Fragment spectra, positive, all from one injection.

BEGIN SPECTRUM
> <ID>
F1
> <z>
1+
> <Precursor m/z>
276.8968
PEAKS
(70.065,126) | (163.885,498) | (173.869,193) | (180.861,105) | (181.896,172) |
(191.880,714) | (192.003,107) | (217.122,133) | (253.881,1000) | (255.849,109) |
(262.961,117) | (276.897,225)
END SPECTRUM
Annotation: Reads as inorganic or metal-containing ion. tR 7.3 min.

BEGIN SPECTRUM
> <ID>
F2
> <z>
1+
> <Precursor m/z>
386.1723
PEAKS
(71.932,6) | (90.977,22) | (196.112,13) C14H14N+ | (214.056,20) | (230.008,10) |
(246.028,33) C12H10N2S2+• | (247.036,71) C12H11N2S2+ | (274.047,127) C13H12N3S2+ | (303.098,15) C16H19N2S2+ (loss of C5H9N) | (330.109,277) C17H20N3S2+ (loss of C4H8) |
(386.172,1000) precursor
END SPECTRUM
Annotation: Best ion formula, uncertain: C21H28N3S2+. tR 7.3 min.

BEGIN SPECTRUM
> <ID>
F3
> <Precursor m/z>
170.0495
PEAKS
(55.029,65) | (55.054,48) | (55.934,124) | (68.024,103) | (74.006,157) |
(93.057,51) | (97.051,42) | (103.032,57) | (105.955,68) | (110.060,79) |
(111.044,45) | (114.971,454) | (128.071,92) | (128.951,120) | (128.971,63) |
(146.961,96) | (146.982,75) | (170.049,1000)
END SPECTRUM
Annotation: Fragments with one fitting formula: 110.060 C6H8NO+, 97.051 C3H5N4+, 68.024 C2H2N3+, 55.054 C4H7+, 55.029 C2H3N2+. tR 7.4 min.

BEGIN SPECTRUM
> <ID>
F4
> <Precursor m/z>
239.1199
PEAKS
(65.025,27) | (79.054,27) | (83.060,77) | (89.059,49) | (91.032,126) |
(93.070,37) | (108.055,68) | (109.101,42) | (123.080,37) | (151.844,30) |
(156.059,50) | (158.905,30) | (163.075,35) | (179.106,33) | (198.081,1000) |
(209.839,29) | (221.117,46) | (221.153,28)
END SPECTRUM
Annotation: Fragments with one fitting formula: 83.060 C4H7N2+. Ranked ion formulas (unconfirmed): C14H20ClO+ (36% of fragment height). tR 7.4 min.

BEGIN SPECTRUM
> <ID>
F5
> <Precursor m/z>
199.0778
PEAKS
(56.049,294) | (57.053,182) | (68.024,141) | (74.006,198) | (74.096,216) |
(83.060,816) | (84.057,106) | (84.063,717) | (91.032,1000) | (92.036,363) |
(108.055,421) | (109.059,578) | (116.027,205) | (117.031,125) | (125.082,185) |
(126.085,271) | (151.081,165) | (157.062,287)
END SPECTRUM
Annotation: Fragments with one fitting formula: 125.082 C5H9N4+, 68.024 C2H2N3+. tR 7.4 min.

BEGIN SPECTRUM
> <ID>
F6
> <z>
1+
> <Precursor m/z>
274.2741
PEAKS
(57.070,32) C4H9+ | (70.065,52) | (71.085,32) C5H11+ | (71.988,13) | (88.075,101) |
(101.884,13) | (102.091,22) | (105.070,43) | (106.086,69) | (161.096,14) |
(181.089,23) | (189.885,16) | (196.112,147) | (199.114,13) | (206.887,18) |
(251.916,18) | (256.263,81) C16H34NO+ (loss of H2O) | (274.274,1000) precursor
END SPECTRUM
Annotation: Composition C16H36NO2+; not identified further. tR 7.5 min.

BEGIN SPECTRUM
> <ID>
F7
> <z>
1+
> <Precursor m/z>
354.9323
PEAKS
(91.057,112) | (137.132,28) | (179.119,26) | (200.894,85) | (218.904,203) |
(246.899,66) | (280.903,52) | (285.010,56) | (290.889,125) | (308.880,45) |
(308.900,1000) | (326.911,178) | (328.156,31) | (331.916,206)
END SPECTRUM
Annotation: Reads as inorganic or metal-containing ion. tR 7.6 min.

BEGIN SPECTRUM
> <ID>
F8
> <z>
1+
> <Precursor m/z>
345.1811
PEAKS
(90.977,34) | (135.080,1000) C9H11O+ | (136.084,764) | (161.096,21) | (162.099,28) |
(173.096,47) C12H13O+ | (174.099,68) | (234.112,275) C13H16NO3+ | (235.116,541) | (253.881,22)
END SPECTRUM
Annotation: Likely formula C19H21NO4 ([M+NH4]+, ion C19H25N2O4+). tR 7.7 min.
Ranked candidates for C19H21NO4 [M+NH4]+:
CC(C)(c1ccc(O)cc1)c1ccc(OCC2CNC(=O)O2)cc1 (in silico): 0.11
other: 0.89

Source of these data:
MS platform: Orbitrap Fusion Lumos
This injection: run type: blank; method: positive mode, MS2, Orbitrap Fusion Lumos
Project: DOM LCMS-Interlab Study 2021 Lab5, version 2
